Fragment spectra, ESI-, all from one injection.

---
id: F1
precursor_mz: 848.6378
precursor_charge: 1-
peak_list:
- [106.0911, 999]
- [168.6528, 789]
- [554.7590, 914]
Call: Composition C47H91ClNO9-; not identified further. This ion alone may not settle the call. Some main peaks are unassigned, so the spectrum may be mixed. RT 1046 s. Energy setting: 30.

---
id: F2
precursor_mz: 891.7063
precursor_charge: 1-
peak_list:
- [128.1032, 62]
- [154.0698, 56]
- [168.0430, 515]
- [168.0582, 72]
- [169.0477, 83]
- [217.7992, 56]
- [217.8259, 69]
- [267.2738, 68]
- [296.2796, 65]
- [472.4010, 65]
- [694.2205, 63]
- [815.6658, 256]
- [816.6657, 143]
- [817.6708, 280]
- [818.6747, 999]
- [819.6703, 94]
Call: Tentative composition C49H98N2O9P-. The selected precursor is its M+2 isotope peak. RT 1049 s. Energy setting: 30.

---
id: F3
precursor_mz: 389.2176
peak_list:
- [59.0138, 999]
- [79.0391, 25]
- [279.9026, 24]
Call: Tentative composition C19H33O8-. Confidence 0.85. The spectrum may be mixed. RT 1047 s. Energy setting: 30.
Assigned peaks: 59.0138 = C2H3O2-

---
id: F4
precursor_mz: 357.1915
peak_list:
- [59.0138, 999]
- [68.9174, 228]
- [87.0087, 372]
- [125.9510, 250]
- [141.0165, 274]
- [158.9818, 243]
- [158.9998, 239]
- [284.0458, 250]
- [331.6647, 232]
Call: Tentative composition C18H29O7-. Some main peaks are unassigned, so the spectrum may be mixed. The spectrum may be mixed. RT 1047 s. Energy setting: 30.

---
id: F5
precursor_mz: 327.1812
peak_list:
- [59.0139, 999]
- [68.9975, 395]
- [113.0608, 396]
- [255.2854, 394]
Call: Tentative composition C17H27O6-. Confidence 0.90. The spectrum may be mixed. RT 1049 s. Energy setting: 30.
Assigned peaks: 113.0608 = C6H9O2-; 68.9975 = C3HO2-; 59.0139 = C2H3O2-

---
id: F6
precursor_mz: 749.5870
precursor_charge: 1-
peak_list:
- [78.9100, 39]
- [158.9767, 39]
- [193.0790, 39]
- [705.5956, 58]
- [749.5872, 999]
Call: Tentative composition C52H77O3-. A better scan would help confirm this. RT 1047 s. Energy setting: 30.

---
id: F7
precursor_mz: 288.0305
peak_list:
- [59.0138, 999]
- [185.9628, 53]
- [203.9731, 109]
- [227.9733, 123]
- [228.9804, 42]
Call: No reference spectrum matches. Candidate ion formulas, none certain: C11H12Cl2N3O2-, score 0.21. The spectrum may be mixed. RT 1048 s. Energy setting: 30.

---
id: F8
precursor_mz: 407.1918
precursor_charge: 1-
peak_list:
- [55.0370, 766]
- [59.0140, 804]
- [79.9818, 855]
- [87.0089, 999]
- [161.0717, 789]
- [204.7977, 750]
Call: Tentative composition C18H31O10-. Some main peaks are unassigned, so the spectrum may be mixed. RT 1047 s. Energy setting: 30.

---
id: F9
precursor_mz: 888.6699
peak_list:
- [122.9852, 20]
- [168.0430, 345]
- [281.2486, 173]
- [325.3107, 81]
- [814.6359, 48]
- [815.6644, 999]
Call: Tentative composition C49H95NO10P-. RT 1047 s. Energy setting: 30.

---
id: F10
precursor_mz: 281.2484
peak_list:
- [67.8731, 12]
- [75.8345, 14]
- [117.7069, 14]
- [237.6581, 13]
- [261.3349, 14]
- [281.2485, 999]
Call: Tentative composition C18H33O2-. A better scan would help confirm this. RT 1046 s. Energy setting: 30.

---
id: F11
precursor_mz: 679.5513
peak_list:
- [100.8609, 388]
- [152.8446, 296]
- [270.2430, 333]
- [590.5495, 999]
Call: Likely inorganic or metal-containing ion. Confidence 0.65. RT 1047 s. Energy setting: 30.

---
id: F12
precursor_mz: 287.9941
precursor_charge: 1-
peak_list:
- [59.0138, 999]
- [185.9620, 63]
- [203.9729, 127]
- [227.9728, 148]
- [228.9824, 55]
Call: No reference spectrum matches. Candidate ion formulas, none certain: C8H8N3O5P2-, score 0.60. If right, neutral C8H9N3O5P2, [M-H]-. Under C8H8N3O5P2-: peaks explained: 227.9728 C6H4N3O3P2-, 203.9729 C4H4N3O3P2-, 59.0138 C2H3O2-. Mass differences fit C2H4O2 to 227.9728. RT 1046 s. Energy setting: 30.

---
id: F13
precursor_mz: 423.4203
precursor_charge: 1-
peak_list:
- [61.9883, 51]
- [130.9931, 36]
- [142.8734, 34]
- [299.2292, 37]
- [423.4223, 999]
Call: Tentative composition C28H55O2-. A better scan would help confirm this. RT 1046 s. Energy setting: 30.

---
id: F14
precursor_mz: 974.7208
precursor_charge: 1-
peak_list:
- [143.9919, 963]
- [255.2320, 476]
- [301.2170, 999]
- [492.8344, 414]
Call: Tentative composition C57H101NO9P-. A better scan would help confirm this. Confidence 0.70. RT 1047 s. Energy setting: 30.
Assigned peaks: 301.2170 = C20H29O2-; 255.2320 = C16H31O2-
Chance of each structure for C57H102NO9P [M-H]-: CCC=CCC=CCC=CCC=CCC=CCCCC(=O)OCC(COP(=O)(O)OCCNC(=O)CCCCCCC)OC(=O)CCCCCCCCCCCCCCCCCCCCCCC (10%); CCC=CCC=CCC=CCC=CCC=CCCCC(=O)OCC(COP(=O)(O)OCCNC(=O)CCCCC)OC(=O)CCCCCCCCCCCCCCCCCCCCCCCCC (4%); CCC=CCC=CCC=CCC=CCC=CCCCC(=O)OCC(COP(=O)(O)OCCNC(=O)CCCCCCCCC)OC(=O)CCCCCCCCCCCCCCCCCCCCC (4%); other (82%)

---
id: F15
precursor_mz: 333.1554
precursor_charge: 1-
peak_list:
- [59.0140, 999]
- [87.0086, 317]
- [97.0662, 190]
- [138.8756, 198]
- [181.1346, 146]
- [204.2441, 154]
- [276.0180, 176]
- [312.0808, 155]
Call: Composition C15H25O8-; not identified further. A better scan would help confirm this. Confidence 0.96. RT 1047 s. Energy setting: 30.
Assigned peaks: 97.0662 = C6H9O-; 87.0086 = C3H3O3-; 59.0140 = C2H3O2-

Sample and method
Organism or sample type: Caenorhabditis elegans
MS platform: Thermo Orbitrap ID-X Tribrid
Preparation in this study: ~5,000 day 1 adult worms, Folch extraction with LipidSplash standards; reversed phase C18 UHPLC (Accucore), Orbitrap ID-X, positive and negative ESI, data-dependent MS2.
Method: negative mode lipidomics, C18
Genotype: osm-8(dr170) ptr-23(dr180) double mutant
Time: day 1 adult
Material: whole worms (day 1 adults)
Medium: NGM plates with OP50, 51 mM NaCl
Title: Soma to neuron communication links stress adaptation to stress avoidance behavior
